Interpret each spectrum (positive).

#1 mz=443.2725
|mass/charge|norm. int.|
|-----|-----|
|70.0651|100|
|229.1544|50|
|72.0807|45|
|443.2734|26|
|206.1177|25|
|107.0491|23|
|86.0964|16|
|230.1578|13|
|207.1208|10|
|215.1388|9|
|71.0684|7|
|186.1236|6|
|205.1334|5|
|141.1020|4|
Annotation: Likely formula C25H35N3O4 ([M+H]+, ion C25H36N3O4+). Class: Phenols. The selected precursor is its M+1 isotope peak. It comes off at 232 s.

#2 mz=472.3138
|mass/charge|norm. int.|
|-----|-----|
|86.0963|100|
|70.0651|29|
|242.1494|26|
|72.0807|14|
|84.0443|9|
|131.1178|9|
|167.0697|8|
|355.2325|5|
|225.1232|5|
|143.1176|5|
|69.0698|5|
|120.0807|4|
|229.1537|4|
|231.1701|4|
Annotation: Likely formula C22H41N5O6 ([M+H]+, ion C22H42N5O6+). It comes off at 253 s.
Fragment ions: 355.2325 C17H31N4O4+ (C5H11NO2 lost); 242.1494 C11H20N3O3+; 225.1232 C11H17N2O3+; 167.0697 C9H11O3+; 143.1176 C7H15N2O+; 131.1178 C6H15N2O+; 120.0807 C8H10N+; 86.0963 C5H12N+; 84.0443 C4H6NO+; 72.0807 C4H10N+; 70.0651 C4H8N+; 69.0698 C5H9+

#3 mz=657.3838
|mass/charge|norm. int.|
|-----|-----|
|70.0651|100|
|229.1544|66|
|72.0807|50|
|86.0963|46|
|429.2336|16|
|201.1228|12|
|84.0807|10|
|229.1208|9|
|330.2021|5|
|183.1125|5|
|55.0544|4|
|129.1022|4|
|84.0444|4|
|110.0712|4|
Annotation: By mass alone: 86.0963 C5H12N+, 84.0807 C5H10N+, 72.0807 C4H10N+, 70.0651 C4H8N+. Possible markers: 86.0963 (leucine or isoleucine immonium), 70.0651 (proline immonium). It comes off at 262 s.

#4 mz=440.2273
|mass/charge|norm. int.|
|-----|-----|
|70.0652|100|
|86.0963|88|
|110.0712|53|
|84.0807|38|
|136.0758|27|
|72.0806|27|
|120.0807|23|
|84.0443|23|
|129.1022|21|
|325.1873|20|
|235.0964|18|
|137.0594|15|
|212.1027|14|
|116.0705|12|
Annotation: Ion formula probably C22H34NO8+. This scan alone may not settle the call. It comes off at 225 s.
Fragment ions: 325.1873 C17H27NO5+•; 235.0964 C13H15O4+; 137.0594 C8H9O2+

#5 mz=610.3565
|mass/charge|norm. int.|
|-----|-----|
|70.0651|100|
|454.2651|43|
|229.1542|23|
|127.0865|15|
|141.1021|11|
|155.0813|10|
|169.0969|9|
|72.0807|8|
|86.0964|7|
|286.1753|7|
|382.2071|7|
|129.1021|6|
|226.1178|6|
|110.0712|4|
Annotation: Ion formula probably C28H48N7O8+. It comes off at 244 s.
Fragment ions: 454.2651 C21H36N5O6+ (C7H12N2O2 lost); 382.2071 C17H28N5O5+; 286.1753 C13H24N3O4+; 229.1542 C11H21N2O3+; 226.1178 C10H16N3O3+; 169.0969 C8H13N2O2+; 155.0813 C7H11N2O2+; 141.1021 C7H13N2O+; 129.1021 C6H13N2O+; 127.0865 C6H11N2O+; 86.0964 C5H12N+; 72.0807 C4H10N+; 70.0651 C4H8N+

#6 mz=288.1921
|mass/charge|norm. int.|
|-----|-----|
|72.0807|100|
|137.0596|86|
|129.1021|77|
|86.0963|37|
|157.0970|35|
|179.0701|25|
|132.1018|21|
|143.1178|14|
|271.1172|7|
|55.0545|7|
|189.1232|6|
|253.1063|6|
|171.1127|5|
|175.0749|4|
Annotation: Likely formula C13H25N3O4 ([M+H]+, ion C13H26N3O4+). This scan alone may not settle the call. It comes off at 226 s.
Chance of each structure for C13H25N3O4 [M+H]+: Val-Gly-Ile, CCC(C)C(NC(=O)CNC(=O)C(N)C(C)C)C(=O)O (0.11); Val-Gly-Leu, CC(C)CC(NC(=O)CNC(=O)C(N)C(C)C)C(=O)O (0.09); Gly-Val-Leu, CC(C)CC(NC(=O)C(NC(=O)CN)C(C)C)C(=O)O (0.03); something else (0.77)
Fragment ions: 189.1232 C8H17N2O3+ (C5H9NO lost); 171.1127 C8H15N2O2+ (C5H11NO2 lost); 157.0970 C7H13N2O2+ (C6H13NO2 lost); 143.1178 C7H15N2O+ (C6H11NO3 lost); 137.0596 C8H9O2+ (C5H17N3O2 lost); 132.1018 C6H14NO2+ (C7H12N2O2 lost); 129.1021 C6H13N2O+ (C7H13NO3 lost); 86.0963 C5H12N+; 72.0807 C4H10N+; 55.0545 C4H7+

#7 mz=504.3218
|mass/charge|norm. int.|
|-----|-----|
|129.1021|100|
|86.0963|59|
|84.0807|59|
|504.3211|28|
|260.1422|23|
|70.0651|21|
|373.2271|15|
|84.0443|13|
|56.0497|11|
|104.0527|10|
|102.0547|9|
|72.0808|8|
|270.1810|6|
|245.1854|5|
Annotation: By mass alone: 129.1021 C6H13N2O+, 102.0547 C4H8NO2+, 86.0963 C5H12N+, 84.0807 C5H10N+, 84.0443 C4H6NO+, 72.0808 C4H10N+, 70.0651 C4H8N+, 56.0497 C3H6N+. Possible markers: 86.0963 (leucine or isoleucine immonium), 84.0807 (lysine or pipecolate immonium), 70.0651 (proline immonium). Formula candidates: C31H42N3O3+ (score 0.43, explains 90%). It comes off at 238 s.

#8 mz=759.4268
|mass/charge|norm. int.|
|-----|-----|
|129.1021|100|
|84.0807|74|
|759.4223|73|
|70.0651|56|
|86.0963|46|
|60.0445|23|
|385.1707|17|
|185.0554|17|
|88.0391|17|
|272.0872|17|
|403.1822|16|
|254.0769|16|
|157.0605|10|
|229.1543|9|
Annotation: By mass alone: 157.0605 C6H9N2O3+, 129.1021 C6H13N2O+, 88.0391 C3H6NO2+, 86.0963 C5H12N+, 84.0807 C5H10N+, 70.0651 C4H8N+, 60.0445 C2H6NO+. Possible markers: 86.0963 (leucine or isoleucine immonium), 84.0807 (lysine or pipecolate immonium), 70.0651 (proline immonium). It comes off at 228 s.

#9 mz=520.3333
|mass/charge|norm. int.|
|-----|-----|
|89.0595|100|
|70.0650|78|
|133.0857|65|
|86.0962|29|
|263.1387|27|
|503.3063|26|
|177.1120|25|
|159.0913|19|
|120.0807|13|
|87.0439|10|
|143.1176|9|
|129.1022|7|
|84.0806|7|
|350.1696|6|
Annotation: Ion formula probably C22H50NO12+. Class: Organooxygen compounds. This scan alone may not settle the call. It comes off at 254 s.
Fragment ions: 503.3063 C22H47O12+ (NH3 lost); 177.1120 C8H17O4+; 133.0857 C6H13O3+; 89.0595 C4H9O2+; 87.0439 C4H7O2+

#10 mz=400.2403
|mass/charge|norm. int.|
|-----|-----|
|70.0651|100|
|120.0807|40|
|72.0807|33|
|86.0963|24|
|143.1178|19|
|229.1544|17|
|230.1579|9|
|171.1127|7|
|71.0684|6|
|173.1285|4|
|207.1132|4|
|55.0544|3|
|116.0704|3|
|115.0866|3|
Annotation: By mass alone: 171.1127 C8H15N2O2+, 143.1178 C7H15N2O+, 120.0807 C8H10N+, 86.0963 C5H12N+, 72.0807 C4H10N+, 70.0651 C4H8N+. Possible markers: 120.0807 (phenylalanine immonium), 86.0963 (leucine or isoleucine immonium), 70.0651 (proline immonium). It comes off at 258 s.

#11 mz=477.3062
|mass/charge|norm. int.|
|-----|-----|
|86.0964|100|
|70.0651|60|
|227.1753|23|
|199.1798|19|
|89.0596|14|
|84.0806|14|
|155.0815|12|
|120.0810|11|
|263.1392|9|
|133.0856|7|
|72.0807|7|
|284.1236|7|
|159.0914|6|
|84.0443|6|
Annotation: By mass alone: 159.0914 C10H11N2+, 155.0815 C7H11N2O2+, 133.0856 C6H13O3+, 120.0810 C8H10N+, 89.0596 C4H9O2+, 86.0964 C5H12N+, 84.0806 C5H10N+, 84.0443 C4H6NO+, 72.0807 C4H10N+, 70.0651 C4H8N+. Possible markers: 86.0964 (leucine or isoleucine immonium), 70.0651 (proline immonium). It comes off at 260 s.

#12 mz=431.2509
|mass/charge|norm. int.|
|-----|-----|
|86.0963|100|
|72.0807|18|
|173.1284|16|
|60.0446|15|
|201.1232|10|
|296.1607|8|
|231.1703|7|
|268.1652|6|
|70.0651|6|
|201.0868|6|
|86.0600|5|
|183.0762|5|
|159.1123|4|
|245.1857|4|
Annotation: Ion formula probably C19H35N4O7+. It comes off at 261 s.
Fragment ions: 296.1607 C14H22N3O4+ (C5H13NO3 lost); 268.1652 C13H22N3O3+ (C6H13NO4 lost); 231.1703 C11H23N2O3+; 201.1232 C9H17N2O3+; 201.0868 C8H13N2O4+; 183.0762 C8H11N2O3+; 173.1284 C8H17N2O2+; 86.0963 C5H12N+; 86.0600 C4H8NO+; 72.0807 C4H10N+; 70.0651 C4H8N+; 60.0446 C2H6NO+

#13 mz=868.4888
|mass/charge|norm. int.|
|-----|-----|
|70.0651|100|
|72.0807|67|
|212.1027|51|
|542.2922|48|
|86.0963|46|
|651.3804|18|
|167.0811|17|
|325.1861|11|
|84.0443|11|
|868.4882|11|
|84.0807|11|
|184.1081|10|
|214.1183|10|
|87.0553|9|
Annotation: By mass alone: 167.0811 C8H11N2O2+, 87.0553 C3H7N2O+, 86.0963 C5H12N+, 84.0807 C5H10N+, 84.0443 C4H6NO+, 72.0807 C4H10N+, 70.0651 C4H8N+. Possible markers: 86.0963 (leucine or isoleucine immonium), 70.0651 (proline immonium). It comes off at 258 s.

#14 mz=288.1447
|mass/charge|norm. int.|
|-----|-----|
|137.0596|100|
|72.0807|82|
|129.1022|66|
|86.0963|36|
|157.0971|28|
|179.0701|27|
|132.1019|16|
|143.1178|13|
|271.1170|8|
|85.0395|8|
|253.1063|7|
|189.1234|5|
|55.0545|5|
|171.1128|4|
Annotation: Ion formula probably C13H22NO6+. This scan alone may not settle the call. It comes off at 227 s.
Fragment ions: 271.1170 C13H19O6+ (NH3 lost); 253.1063 C13H17O5+ (H2O + NH3 lost); 179.0701 C10H11O3+ (C3H11NO3 lost); 137.0596 C8H9O2+ (C5H13NO4 lost); 55.0545 C4H7+

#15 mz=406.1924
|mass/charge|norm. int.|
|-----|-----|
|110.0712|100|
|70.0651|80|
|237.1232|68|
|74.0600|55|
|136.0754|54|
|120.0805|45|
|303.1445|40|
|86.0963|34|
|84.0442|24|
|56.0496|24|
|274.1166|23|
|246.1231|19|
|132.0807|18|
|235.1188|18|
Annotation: By mass alone: 136.0754 C8H10NO+, 132.0807 C9H10N+, 120.0805 C8H10N+, 110.0712 C5H8N3+, 86.0963 C5H12N+, 84.0442 C4H6NO+, 74.0600 C3H8NO+, 70.0651 C4H8N+, 56.0496 C3H6N+. Possible markers: 136.0754 (tyrosine immonium), 120.0805 (phenylalanine immonium), 110.0712 (histidine immonium). It comes off at 257 s.

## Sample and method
Species: Mus musculus
MS platform: Q Exactive
Data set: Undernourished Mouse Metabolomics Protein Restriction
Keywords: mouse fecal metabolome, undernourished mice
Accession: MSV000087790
